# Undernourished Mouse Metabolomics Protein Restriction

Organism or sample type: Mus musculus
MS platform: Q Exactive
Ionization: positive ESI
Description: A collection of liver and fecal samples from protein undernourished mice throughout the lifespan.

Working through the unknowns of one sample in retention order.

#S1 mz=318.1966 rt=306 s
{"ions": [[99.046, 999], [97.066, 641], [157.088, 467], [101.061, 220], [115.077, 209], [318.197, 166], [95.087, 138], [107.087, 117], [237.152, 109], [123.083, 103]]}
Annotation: Formula: undetermined. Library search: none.

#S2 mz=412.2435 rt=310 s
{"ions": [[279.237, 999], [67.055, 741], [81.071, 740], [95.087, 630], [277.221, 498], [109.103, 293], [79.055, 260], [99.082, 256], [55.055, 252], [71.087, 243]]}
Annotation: Low-mass fragments fit 79.055 C6H7+, 71.087 C5H11+, 67.055 C5H7+, 55.055 C4H7+. Formula: undetermined. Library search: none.

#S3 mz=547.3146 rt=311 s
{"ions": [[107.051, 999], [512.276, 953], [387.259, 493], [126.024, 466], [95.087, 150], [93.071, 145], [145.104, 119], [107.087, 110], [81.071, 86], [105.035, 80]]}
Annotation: Mass differences fit H2O + NH3 to 512.276. Low-mass fragments fit 81.071 C6H9+. Formula: undetermined. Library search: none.
